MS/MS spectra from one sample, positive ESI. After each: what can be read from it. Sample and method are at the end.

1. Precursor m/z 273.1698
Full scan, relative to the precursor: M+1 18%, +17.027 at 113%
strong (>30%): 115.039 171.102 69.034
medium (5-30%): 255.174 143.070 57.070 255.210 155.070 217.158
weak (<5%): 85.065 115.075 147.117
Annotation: Tentatively dibutyl oxolane-2,5-dicarboxylate, CCCCOC(=O)C1CCC(C(=O)OCCCC)O1 (C14H24O5, [M+H]+). RT 0.9 min. CE 30.
Fragment ions: 171.102 = C9H15O3+ | 155.070 = C8H11O3+ | 143.070 = C7H11O3+ | 115.039 = C5H7O3+ | 69.034 = C4H5O+ | 57.070 = C4H9+
Structure candidates for C14H24O5 [M+H]+, most likely first: dibutyl oxolane-2,5-dicarboxylate, CCCCOC(=O)C1CCC(C(=O)OCCCC)O1 (54%) | bis(2-methylpropyl) oxolane-2,5-dicarboxylate, CC(C)COC(=O)C1CCC(C(=O)OCC(C)C)O1 (6%) | other (40%)

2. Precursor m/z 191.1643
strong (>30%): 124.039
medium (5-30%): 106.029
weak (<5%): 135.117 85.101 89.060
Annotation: The ion is C10H23O3+. This scan alone may not settle the call. The spectrum may be mixed. RT 1.0 min. CE 30.

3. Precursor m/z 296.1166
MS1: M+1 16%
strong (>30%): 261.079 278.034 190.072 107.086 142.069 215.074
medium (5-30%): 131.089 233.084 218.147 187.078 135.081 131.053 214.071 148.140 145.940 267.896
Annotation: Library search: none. No formula scored well. Mass differences fit H2O + NH3 to 261.079. By mass alone: 135.081 C9H11O+, 107.086 C8H11+. RT 1.3 min. CE 30.

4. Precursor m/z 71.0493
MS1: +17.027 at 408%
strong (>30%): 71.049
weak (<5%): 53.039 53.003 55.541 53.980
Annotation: Ion C4H7O+, likely [M+H]+ of C4H6O; structure open. RT 1.3 min. CE 30.

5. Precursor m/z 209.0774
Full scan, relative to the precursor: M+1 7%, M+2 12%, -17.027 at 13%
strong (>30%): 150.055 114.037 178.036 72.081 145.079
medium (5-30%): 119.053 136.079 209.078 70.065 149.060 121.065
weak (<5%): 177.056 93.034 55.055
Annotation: Ion C7H17N2OS2+, likely [M+H]+ of C7H16N2OS2; structure open. Likely class: Thioureas. RT 1.5 min. CE 30.
Fragment ions: 209.078 = precursor | 178.036 = C6H12NOS2+ (CH5N lost) | 145.079 = C6H13N2S+ (CH4OS lost) | 136.079 = C5H14NOS+ (C2H3NS lost) | 119.053 = C5H11OS+ (C2H6N2S lost) | 114.037 = C5H8NS+ (C2H9NOS lost) | 93.034 = C6H5O+ | 72.081 = C4H10N+ | 70.065 = C4H8N+

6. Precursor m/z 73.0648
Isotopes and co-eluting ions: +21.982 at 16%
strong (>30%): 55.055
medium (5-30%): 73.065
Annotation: The ion is C4H9O+. RT 1.9 min. CE 30.
Fragment ions: 73.065 = precursor | 55.055 = C4H7+ (H2O lost)
Structure candidates for C4H8O [M+H]+, most likely first: 2-methylpropanal, CC(C)C=O (14%) | Butanone, CCC(C)=O (14%) | Butanal, CCCC=O (4%) | other (68%)

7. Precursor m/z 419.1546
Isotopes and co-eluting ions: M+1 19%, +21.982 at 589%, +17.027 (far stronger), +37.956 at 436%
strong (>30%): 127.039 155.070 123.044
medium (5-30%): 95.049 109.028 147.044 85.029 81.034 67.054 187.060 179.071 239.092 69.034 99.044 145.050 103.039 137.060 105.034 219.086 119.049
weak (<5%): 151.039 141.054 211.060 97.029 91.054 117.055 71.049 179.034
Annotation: Ion C18H27O11+, likely [M+H]+ of C18H26O11; structure open. RT 2.0 min. CE 30.
Fragment ions: 239.092 = C12H15O5+ | 219.086 = C9H15O6+ | 211.060 = C10H11O5+ | 187.060 = C8H11O5+ | 179.071 = C10H11O3+ | 155.070 = C8H11O3+ | 151.039 = C8H7O3+ | 147.044 = C9H7O2+ | 145.050 = C6H9O4+ | 141.054 = C7H9O3+ | 137.060 = C8H9O2+ | 127.039 = C6H7O3+ | 123.044 = C7H7O2+ | 119.049 = C8H7O+ | 109.028 = C6H5O2+ | 105.034 = C7H5O+ | 103.039 = C4H7O3+ | 99.044 = C5H7O2+ | 97.029 = C5H5O2+ | 95.049 = C6H7O+ | 85.029 = C4H5O2+ | 81.034 = C5H5O+ | 69.034 = C4H5O+ | 67.054 = C5H7+

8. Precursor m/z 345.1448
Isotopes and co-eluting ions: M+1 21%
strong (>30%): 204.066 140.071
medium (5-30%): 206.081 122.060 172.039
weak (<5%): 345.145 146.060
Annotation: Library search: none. Formula candidates: C18H21N2O5+ (95% of fragment height). Top candidate: [M+H]+ of C18H20N2O5. Assuming C18H21N2O5+: fragment formulas: 206.081 C11H12NO3+, 204.066 C11H10NO3+, 172.039 C10H6NO2+, 140.071 C7H10NO2+, 122.060 C7H8NO+. RT 2.3 min. CE 30.

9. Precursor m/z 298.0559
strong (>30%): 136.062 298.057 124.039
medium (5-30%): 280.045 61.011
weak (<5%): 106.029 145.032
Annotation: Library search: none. No formula scored well. By mass alone: 136.062 C5H6N5+, 124.039 C6H6NO2+. Commonly read as 136.062 (protonated adenine), though other structures fit. The spectrum may be mixed. RT 2.6 min. CE 30.

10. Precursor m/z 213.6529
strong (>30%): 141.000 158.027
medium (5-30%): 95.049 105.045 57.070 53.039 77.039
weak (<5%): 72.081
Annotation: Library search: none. No formula scored well. RT 3.1 min. CE 30.

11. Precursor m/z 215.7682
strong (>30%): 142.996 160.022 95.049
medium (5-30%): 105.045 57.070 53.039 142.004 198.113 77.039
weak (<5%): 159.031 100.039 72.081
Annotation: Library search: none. No formula scored well. RT 3.1 min. CE 30.

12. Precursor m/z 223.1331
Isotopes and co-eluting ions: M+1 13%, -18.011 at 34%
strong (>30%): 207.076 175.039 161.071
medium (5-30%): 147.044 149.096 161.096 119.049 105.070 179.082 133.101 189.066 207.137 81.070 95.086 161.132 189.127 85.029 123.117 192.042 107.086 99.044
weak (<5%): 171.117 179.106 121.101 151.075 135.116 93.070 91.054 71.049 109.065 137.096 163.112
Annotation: Ion formula probably C13H19O3+. Much of the strong signal is not assigned to this ion. RT 4.2 min. CE 30.

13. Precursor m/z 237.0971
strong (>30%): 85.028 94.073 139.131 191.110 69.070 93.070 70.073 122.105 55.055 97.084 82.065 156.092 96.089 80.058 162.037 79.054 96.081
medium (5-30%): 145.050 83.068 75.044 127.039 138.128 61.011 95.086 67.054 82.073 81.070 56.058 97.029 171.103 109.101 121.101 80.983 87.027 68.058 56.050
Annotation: The ion is C9H17O7+. Another ion of the same compound would help confirm this. Much of the strong signal is not assigned to this ion. The spectrum may be mixed. RT 4.7 min. CE 30.

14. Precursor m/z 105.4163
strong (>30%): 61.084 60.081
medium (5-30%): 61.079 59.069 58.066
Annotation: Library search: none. No formula scored well. The spectrum may be mixed. RT 5.0 min. CE 30.

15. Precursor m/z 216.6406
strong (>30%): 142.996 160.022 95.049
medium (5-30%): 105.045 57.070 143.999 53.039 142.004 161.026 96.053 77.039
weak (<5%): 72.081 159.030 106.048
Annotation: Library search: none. No formula scored well. RT 5.0 min. CE 30.

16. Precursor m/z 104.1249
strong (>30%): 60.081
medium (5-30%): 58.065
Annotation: Tentatively Triethylamine, CCN(CC)CC (C6H15N, [M+H]+). What was isolated is the M+2 isotope of that ion. The spectrum may be mixed. RT 5.0 min. CE 30.

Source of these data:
Species: Arabidopsis thaliana
MS platform: Thermo Q Exactive HF hybrid Orbitrap
Sample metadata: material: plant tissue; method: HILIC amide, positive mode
Dataset: Arabidopsis Nit1 knockout metabolomics
